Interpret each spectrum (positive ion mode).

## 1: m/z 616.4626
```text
57.033	6 [C3H5O+]
59.049	100 [C3H7O+]
69.069	4
69.969	1
77.060	1
81.070	3
82.070	2
83.085	2
87.044	4 [C4H7O2+]
89.059	20 [C4H9O2+ (piece *COC(C)CO)]
95.085	3
97.101	6 [C7H13+]
99.080	4
101.096	3
107.070	2
109.101	1
111.116	3
115.075	10 [C6H11O2+]
117.091	59 [C6H13O2+]
133.086	11 [C6H13O3+]
135.101	3
147.973	2
175.132	8 [C9H19O3+]
183.091	1
187.097	2
424.220	1
538.128	2
565.094	2
```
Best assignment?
[M+NH4]+ of C30H62O11, probably PPG (10), CC(O)COC(C)COC(C)COC(C)COC(C)COC(C)COC(C)COC(C)COC(C)COC(C)CO. Elutes at 15.3 min.
Chance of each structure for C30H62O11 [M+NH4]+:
PPG (10), CC(O)COC(C)COC(C)COC(C)COC(C)COC(C)COC(C)COC(C)COC(C)COC(C)CO: 0.78
CC(O)COC(C)COC(C)COC(C)COC(C)COCC(C)OCC(C)OCC(C)OCC(C)OCC(C)O: 0.06
something else: 0.16

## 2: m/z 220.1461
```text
57.070	3 [C4H9+]
67.054	3 [C5H7+]
69.070	21 [C5H9+]
71.049	3 [C4H7O+]
81.070	8 [C6H9+]
83.085	36 [C6H11+]
86.060	7 [C4H8NO+]
88.075	3 [C4H10NO+]
93.070	10 [C7H9+]
95.085	8 [C7H11+]
97.064	13 [C6H9O+]
97.101	8 [C7H13+]
100.075	18 [C5H10NO+]
107.085	12 [C8H11+]
109.101	9 [C8H13+]
111.080	16 [C7H11O+]
114.091	18 [C6H12NO+]
121.101	9
123.117	4 [C9H15+ (loss of C2H8ClNO)]
125.096	6
125.132	6 [C9H17+ (loss of C2H6ClNO)]
128.107	8 [C7H14NO+ (loss of C4H9Cl)]
142.123	4 [C8H16NO+ (loss of C3H7Cl)]
142.158	6 [C9H20N+ (loss of C2H3ClO)]
149.132	51
167.143	25
184.169	22 [C11H22NO+ (loss of HCl)]
220.146	100 [precursor]
```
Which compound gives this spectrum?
Ion formula probably C11H23ClNO+. Elutes at 15.3 min.

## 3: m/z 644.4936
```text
57.033	8 [C3H5O+]
59.049	100 [C3H7O+]
66.081	5
69.923	5
85.110	5
87.079	4
87.118	5
103.934	5
115.076	13 [C6H11O2+]
117.091	59 [C6H13O2+]
131.070	10 [C6H11O3+]
169.159	13 [C11H21O+]
263.313	5
264.001	5
286.004	6
340.353	5
381.007	6
478.478	6
```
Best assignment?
Tentatively CCOC(C)COC(C)COC(C)COC(C)COC(C)COC(C)COC(C)COC(C)COC(C)COC(C)CO (C32H66O11, [M+NH4]+). Likely class: Organooxygen compounds. Elutes at 15.5 min.
Chance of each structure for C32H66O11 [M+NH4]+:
CCOC(C)COC(C)COC(C)COC(C)COC(C)COC(C)COC(C)COC(C)COC(C)COC(C)CO: 0.60
something else: 0.40

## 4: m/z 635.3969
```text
86.117	6
229.106	17
273.168	27 [C12H26NaO5+]
287.146	70 [C12H24NaO6+]
289.296	5
327.735	6
331.208	45
345.188	95 [C15H30NaO7+]
371.245	18
389.250	22 [C18H38NaO7+]
403.230	64 [C18H36NaO8+]
425.873	8
429.289	13
461.270	27
505.344	6
519.328	8
534.184	6
545.383	35
563.395	100
620.549	6
```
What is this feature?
C30H60NaO12+; most likely C30H60O12 as [M+Na]+. No structure assigned. A better scan would help confirm this. Elutes at 15.5 min.

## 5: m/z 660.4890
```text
57.033	8 [C3H5O+]
59.049	100 [C3H7O+]
59.988	4
61.958	4
69.070	4 [C5H9+]
89.060	5 [C4H9O2+]
103.075	48 [C5H11O2+]
115.075	10 [C6H11O2+]
117.091	53 [C6H13O2+]
161.117	12 [C8H17O3+]
175.133	9 [C9H19O3+]
251.865	5
352.837	6
573.147	5
```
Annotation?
C32H70NO12+; most likely C32H66O12 as [M+NH4]+. No structure assigned. Likely class: Organooxygen compounds. Elutes at 15.5 min.

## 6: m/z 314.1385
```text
268.097	41 [C16H14NO3+ (loss of C2H6O)]
269.100	4
286.108	100 [C16H16NO4+ (loss of C2H4)]
287.111	11
```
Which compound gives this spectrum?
[M+H]+ of C18H19NO4, probably Coumarin 314, CCOC(=O)c1cc2cc3c4c(c2oc1=O)CCCN4CCC3. Likely class: Coumarins and derivatives. Elutes at 15.7 min.
Chance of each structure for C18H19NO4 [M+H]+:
Coumarin 314, CCOC(=O)c1cc2cc3c4c(c2oc1=O)CCCN4CCC3: 0.86
something else: 0.14

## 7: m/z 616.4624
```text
53.042	4
57.033	11 [C3H5O+]
59.049	100 [C3H7O+]
69.070	4 [C5H9+]
80.926	5
89.060	9 [C4H9O2+ (piece *COC(C)CO)]
97.065	5 [C6H9O+]
99.080	25 [C6H11O+]
113.865	4
115.076	12 [C6H11O2+]
117.091	50 [C6H13O2+]
131.911	4
133.087	4 [C6H13O3+]
152.083	4
155.106	7 [C9H15O2+]
157.124	4
172.923	4
175.133	5 [C9H19O3+]
219.257	5
233.891	4
473.085	5
551.354	4
561.611	5
```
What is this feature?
[M+NH4]+ of C30H62O11, probably PPG (10), CC(O)COC(C)COC(C)COC(C)COC(C)COC(C)COC(C)COC(C)COC(C)COC(C)CO. Elutes at 15.8 min.
Chance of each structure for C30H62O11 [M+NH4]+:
PPG (10), CC(O)COC(C)COC(C)COC(C)COC(C)COC(C)COC(C)COC(C)COC(C)COC(C)CO: 0.84
something else: 0.16

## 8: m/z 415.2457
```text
55.054	16 [C4H7+]
57.070	31 [C4H9+]
59.049	4 [C3H7O+]
73.065	23 [C4H9O+]
83.085	27 [C6H11+]
98.984	45 [H4O4P+]
101.096	47 [C6H13O+]
102.997	3
107.006	2
111.044	4 [C6H7O2+]
114.844	2
116.995	2
117.091	2
121.159	2
125.000	100 [C2H6O4P+]
129.055	9 [C6H9O3+]
143.010	67 [C2H8O5P+]
147.065	6 [C6H11O4+]
149.989	2
151.015	6 [C4H8O4P+]
169.026	5 [C4H10O5P+]
185.172	2
199.073	56 [C6H16O5P+]
215.069	5 [C6H16O6P+]
225.088	6 [C8H18O5P+]
243.099	9 [C8H20O6P+]
327.924	2
369.243	2
```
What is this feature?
C18H40O8P+; most likely C18H39O8P as [M+H]+. No structure assigned. Likely class: Organic phosphoric acids and derivatives. Elutes at 15.9 min.
Chance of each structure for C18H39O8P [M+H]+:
bis(2-butoxyethyl) 2-(3-hydroxybutoxy)ethyl phosphate, CCCCOCCOP(=O)(OCCOCCCC)OCCOCCC(C)O: 0.20
bis(2-butoxyethyl) 2-(4-hydroxybutoxy)ethyl phosphate, CCCCOCCOP(=O)(OCCOCCCC)OCCOCCCCO: 0.11
bis(2-butoxyethyl) 2-(2-hydroxybutoxy)ethyl phosphate, CCCCOCCOP(=O)(OCCOCCCC)OCCOCC(O)CC (in silico): 0.03
bis(2-butoxyethyl) 2-(1-hydroxybutoxy)ethyl phosphate, CCCCOCCOP(=O)(OCCOCCCC)OCCOC(O)CCC: 0.03
something else: 0.63

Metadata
Mass spectrometer: Q Exactive
Study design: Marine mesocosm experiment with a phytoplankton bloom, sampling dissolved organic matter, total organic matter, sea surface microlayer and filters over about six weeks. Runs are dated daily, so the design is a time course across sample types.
Run type: blank
Data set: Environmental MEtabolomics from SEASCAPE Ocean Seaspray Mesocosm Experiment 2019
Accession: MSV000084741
